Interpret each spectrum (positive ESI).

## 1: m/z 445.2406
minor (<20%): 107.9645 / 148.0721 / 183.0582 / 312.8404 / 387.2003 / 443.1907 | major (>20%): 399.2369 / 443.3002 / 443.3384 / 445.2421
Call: Best ion formula, uncertain: C27H30FN4O+. This scan alone may not settle the call. tR 9.8 min.

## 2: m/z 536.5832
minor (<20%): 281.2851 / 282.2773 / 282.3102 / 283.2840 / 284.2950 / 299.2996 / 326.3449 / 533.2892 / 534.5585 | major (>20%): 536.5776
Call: No formula scored well. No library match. tR 9.7 min.

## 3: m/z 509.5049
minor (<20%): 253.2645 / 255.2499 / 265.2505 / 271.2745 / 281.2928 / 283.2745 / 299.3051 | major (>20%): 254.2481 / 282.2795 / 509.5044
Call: Likely formula C32H64N2O2 ([M+H]+, ion C32H65N2O2+). tR 9.7 min.
Chance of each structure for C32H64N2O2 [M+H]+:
  N-[2-(tetradecanoylamino)ethyl]hexadecanamide, CCCCCCCCCCCCCCCC(=O)NCCNC(=O)CCCCCCCCCCCCC 0.50
  other 0.50

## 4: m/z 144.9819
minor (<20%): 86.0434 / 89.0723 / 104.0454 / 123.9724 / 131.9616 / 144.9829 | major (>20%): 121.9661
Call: Likely inorganic or metal-containing ion. tR 9.7 min.

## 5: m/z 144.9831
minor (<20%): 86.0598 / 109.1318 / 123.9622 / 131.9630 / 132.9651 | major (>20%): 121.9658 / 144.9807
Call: Likely inorganic or metal-containing ion. tR 10.1 min.

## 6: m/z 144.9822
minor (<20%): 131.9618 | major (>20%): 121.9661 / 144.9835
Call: Best ion formula, uncertain: C5H2N2NaS+. Some main peaks are unassigned, so the spectrum may be mixed. tR 9.8 min.

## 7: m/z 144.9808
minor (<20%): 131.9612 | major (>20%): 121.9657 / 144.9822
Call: Likely inorganic or metal-containing ion. tR 10.2 min.

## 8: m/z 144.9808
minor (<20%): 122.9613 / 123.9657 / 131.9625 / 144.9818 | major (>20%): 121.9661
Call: Likely inorganic or metal-containing ion. tR 9.9 min.

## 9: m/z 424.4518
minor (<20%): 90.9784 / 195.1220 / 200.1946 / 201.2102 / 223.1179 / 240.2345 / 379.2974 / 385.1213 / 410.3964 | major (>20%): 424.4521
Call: Best ion formula, uncertain: C28H58NO+. This scan alone may not settle the call. tR 10.0 min.

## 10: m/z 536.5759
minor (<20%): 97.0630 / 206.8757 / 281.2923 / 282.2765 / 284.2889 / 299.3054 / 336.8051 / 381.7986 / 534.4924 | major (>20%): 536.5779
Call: Best ion formula, uncertain: C36H74NO+. tR 9.7 min.

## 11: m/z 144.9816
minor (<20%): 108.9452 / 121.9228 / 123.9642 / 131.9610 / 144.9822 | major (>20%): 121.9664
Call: Likely inorganic or metal-containing ion. tR 10.4 min.

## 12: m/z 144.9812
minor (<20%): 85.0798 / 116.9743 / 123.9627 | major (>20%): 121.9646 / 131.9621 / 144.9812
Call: Likely inorganic or metal-containing ion. tR 10.2 min.

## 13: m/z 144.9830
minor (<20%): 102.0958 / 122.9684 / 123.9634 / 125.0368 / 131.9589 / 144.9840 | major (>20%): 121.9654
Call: Likely inorganic or metal-containing ion. tR 10.3 min.

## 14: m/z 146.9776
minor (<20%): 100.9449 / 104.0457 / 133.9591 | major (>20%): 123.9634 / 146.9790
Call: Likely inorganic or metal-containing ion. tR 10.1 min.

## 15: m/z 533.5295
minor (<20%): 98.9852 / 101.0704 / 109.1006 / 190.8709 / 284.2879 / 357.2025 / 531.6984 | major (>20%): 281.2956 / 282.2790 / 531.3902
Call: Likely formula C36H68O2 ([M+H]+, ion C36H69O2+). Some main peaks are unassigned, so the spectrum may be mixed. tR 9.7 min.

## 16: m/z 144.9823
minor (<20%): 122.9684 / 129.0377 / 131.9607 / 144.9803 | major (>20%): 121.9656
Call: Likely inorganic or metal-containing ion. tR 10.0 min.

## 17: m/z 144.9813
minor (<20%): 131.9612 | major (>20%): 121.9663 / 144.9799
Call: Likely inorganic or metal-containing ion. tR 10.0 min.

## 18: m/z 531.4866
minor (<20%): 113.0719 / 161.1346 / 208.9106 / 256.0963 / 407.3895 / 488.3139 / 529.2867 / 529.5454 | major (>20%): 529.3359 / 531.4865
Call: Composition C32H64N2NaO2+; not identified further. Another ion of the same compound would help confirm this. tR 9.7 min.

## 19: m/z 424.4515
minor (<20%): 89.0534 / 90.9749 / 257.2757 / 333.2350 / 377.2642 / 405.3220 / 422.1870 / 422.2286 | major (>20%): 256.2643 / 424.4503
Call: Best ion formula, uncertain: C28H58NO+. tR 9.9 min.

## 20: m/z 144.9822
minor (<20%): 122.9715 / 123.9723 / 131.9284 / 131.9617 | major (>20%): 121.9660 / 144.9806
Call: Likely inorganic or metal-containing ion. tR 10.0 min.

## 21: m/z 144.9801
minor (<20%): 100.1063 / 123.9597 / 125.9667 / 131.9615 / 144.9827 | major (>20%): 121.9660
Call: Likely inorganic or metal-containing ion. tR 9.7 min.

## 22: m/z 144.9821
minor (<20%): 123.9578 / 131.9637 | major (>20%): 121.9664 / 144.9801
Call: Likely inorganic or metal-containing ion. tR 9.9 min.

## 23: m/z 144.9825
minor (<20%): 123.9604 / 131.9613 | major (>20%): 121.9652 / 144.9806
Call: Likely inorganic or metal-containing ion. tR 9.9 min.

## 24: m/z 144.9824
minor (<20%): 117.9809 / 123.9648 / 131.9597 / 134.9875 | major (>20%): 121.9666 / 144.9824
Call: Likely inorganic or metal-containing ion. tR 10.4 min.

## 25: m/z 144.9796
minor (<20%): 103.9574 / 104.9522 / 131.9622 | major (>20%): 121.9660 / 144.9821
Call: Likely inorganic or metal-containing ion. tR 10.3 min.

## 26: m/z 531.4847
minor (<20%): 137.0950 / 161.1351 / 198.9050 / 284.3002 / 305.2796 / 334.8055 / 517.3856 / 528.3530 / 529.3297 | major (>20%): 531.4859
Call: Best ion formula, uncertain: C32H64N2NaO2+. Another ion of the same compound would help confirm this. tR 9.7 min.

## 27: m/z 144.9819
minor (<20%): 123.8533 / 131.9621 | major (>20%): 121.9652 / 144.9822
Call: Best ion formula, uncertain: C2H7ClO3P+. Some main peaks are unassigned, so the spectrum may be mixed. tR 9.8 min.

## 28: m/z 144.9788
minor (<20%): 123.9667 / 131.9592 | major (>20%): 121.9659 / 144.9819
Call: Likely inorganic or metal-containing ion. This scan alone may not settle the call. tR 10.2 min.

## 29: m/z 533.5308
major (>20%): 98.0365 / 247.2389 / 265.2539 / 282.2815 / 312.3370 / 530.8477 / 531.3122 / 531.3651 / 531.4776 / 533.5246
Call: Likely formula C36H68O2 ([M+H]+, ion C36H69O2+). Some main peaks are unassigned, so the spectrum may be mixed. tR 9.8 min.

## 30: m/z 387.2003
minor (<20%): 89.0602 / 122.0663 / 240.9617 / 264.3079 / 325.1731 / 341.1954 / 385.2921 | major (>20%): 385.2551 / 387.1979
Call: Losses from the precursor: CH2O2 to 341.1954. By mass alone: 89.0602 C4H9O2+. No formula scored well. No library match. tR 10.1 min.

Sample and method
Species: Homo sapiens
MS platform: maXis
Preparation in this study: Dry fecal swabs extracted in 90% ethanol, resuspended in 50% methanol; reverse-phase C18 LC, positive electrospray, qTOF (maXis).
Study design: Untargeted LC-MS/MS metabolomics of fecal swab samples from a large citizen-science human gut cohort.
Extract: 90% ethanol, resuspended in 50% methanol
Material: feces
Clinical group: unhealthy (not otherwise specified)
Title: AmericanGut3K dataset
